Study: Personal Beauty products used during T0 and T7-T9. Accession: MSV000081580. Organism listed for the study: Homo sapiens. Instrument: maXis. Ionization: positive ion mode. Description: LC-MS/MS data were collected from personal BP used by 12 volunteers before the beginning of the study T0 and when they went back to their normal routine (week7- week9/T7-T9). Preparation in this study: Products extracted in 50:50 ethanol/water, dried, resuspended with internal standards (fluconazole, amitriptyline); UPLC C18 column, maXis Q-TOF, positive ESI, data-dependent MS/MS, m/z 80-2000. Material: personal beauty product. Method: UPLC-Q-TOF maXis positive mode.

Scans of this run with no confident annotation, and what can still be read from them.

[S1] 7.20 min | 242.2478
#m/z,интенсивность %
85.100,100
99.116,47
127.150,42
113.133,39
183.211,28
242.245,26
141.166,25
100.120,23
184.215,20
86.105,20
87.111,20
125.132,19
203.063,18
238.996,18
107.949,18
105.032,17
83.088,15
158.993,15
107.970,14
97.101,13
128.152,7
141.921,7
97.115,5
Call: Tentative composition C15H32NO+.

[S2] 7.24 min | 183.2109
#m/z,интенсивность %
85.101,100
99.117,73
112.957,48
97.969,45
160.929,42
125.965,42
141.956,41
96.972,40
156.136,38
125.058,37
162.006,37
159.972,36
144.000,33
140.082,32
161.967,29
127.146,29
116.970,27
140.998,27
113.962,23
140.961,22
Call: Tentative composition C13H27+. May be an in-source fragment. Some main peaks are unassigned, so the spectrum may be mixed.

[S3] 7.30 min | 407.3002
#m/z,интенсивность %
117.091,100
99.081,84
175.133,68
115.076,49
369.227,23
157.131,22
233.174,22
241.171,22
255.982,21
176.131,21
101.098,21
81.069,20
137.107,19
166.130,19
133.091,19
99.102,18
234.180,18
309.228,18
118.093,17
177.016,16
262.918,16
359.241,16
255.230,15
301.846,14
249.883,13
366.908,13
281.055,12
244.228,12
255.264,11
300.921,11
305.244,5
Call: Tentative composition C21H43O7+.
Peak assignments: 81.069 = C6H9+; 99.081 = C6H11O+; 115.076 = C6H11O2+; 117.091 = C6H13O2+; 175.133 = C9H19O3+; 233.174 = C12H25O4+; 255.230 = C16H31O2+; 309.228 = C15H33O6+ loss of C6H10O; 359.241 = C19H35O6+ loss of C2H8O
Candidates, with the chance of each: 0.19 C=CCOCC(C)OCC(C)OCC(C)OCC(C)OCC(C)OCC(C)O as [M+H]+; 0.04 PPG (7), CC(O)COC(C)COC(C)COC(C)COC(C)COC(C)COC(C)CO as [M+H-H2O]+; 0.03 C=C(C)OCC(C)OCC(C)OCC(C)OCC(C)OCC(C)OCC(C)O as [M+H]+ (in silico); 0.74 something else

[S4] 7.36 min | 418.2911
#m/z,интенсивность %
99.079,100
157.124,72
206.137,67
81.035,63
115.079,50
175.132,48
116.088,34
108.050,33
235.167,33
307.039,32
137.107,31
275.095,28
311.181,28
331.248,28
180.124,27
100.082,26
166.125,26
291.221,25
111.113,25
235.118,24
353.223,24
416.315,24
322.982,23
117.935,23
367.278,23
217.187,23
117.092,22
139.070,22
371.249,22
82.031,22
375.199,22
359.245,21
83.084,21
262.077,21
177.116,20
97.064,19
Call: Small ions: 137.107 C8H13N2+, 83.084 C6H11+. No formula scored well. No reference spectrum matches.

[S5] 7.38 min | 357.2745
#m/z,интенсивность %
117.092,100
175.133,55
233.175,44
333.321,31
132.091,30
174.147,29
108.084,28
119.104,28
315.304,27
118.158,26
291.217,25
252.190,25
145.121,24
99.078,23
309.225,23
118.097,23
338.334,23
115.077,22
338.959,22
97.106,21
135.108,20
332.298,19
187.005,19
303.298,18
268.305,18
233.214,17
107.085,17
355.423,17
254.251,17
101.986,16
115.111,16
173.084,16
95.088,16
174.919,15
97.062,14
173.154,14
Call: Tentative formulas, best first: C19H37N2O4+ (score 0.10, explains 40%). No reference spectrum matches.

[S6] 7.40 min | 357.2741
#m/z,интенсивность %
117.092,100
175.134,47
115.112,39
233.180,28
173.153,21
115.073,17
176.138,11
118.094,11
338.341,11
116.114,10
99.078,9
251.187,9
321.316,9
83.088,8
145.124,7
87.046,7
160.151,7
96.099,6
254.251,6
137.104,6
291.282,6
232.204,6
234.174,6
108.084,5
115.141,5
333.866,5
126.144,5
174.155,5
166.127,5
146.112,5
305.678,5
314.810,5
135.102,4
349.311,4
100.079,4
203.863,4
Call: Tentative formulas, best first: C19H37N2O4+ (score 0.09, explains 40%). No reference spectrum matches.

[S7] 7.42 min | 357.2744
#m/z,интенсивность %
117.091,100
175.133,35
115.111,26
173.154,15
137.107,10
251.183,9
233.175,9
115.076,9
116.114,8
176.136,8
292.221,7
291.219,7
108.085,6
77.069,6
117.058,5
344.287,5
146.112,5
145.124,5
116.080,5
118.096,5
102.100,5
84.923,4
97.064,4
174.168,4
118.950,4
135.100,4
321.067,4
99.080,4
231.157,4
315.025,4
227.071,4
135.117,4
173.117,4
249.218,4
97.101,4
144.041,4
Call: Tentative formulas, best first: C19H37N2O4+ (score 0.43, explains 59%). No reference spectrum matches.

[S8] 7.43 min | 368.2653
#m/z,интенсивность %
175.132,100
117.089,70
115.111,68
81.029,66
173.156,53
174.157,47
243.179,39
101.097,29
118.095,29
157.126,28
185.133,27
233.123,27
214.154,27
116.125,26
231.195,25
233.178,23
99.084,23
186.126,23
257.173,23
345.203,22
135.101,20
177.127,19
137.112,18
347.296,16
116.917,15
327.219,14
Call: Small ions: 135.101 C6H15O3+, 101.097 C6H13O+. No formula scored well. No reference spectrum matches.

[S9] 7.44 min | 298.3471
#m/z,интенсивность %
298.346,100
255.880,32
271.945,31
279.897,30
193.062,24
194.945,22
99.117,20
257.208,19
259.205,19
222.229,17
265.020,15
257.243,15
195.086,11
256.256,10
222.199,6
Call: Tentative composition C20H44N+. Some main peaks are unassigned, so the spectrum may be mixed.

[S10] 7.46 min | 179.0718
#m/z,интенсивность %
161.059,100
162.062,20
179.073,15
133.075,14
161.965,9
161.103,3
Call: Likely formula C10H10O3 ([M+H]+, ion C10H11O3+).
Peak assignments: 161.059 = C10H9O2+ loss of H2O
Candidates for C10H10O3 [M+H]+, with the chance of each: 0.09 3-Methoxycinnamic acid, COc1cccc(C=CC(=O)O)c1; 0.03 4-Methoxycinnamic acid, COc1ccc(C=CC(=O)O)cc1; 0.88 something else

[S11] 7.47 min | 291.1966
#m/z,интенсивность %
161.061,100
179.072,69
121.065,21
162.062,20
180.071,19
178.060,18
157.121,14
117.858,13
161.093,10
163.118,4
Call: Ion formula C18H27O3+; adduct and structure open. This scan alone may not settle the call.

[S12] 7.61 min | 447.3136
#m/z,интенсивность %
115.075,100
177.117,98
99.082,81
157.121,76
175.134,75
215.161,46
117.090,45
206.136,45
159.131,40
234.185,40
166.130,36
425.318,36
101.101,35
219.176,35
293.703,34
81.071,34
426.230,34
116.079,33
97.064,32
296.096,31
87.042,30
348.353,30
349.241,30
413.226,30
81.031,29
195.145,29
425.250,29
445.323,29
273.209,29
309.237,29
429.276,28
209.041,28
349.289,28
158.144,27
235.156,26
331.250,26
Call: Small ions: 99.082 C6H11O+, 81.071 C6H9+. No formula scored well. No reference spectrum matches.

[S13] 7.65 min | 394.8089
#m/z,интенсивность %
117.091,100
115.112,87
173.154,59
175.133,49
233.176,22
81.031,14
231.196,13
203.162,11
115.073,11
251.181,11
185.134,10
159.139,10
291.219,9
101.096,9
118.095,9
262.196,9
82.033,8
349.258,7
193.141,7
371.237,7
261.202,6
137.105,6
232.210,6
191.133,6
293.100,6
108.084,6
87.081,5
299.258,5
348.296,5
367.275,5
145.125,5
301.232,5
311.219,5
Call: Small ions: 159.139 C9H19O2+, 87.081 C5H11O+. No formula scored well. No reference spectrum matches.

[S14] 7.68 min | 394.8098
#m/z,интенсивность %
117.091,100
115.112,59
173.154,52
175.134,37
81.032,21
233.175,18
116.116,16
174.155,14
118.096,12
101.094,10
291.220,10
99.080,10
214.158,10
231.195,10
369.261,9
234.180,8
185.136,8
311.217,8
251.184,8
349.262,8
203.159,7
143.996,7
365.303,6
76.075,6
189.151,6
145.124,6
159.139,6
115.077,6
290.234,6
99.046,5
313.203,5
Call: Small ions: 173.154 C10H21O2+, 159.139 C9H19O2+, 76.075 C3H10NO+. No formula scored well. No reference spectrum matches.

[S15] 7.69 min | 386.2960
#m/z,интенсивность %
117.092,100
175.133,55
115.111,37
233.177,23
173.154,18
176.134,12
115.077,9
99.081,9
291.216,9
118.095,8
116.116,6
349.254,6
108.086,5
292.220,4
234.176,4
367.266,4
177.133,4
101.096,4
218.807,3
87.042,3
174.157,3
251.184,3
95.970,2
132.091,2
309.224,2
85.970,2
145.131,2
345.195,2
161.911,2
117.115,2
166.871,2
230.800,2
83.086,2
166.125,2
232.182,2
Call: Small ions: 117.092 C6H13O2+, 115.077 C6H11O2+. No formula scored well. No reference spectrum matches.
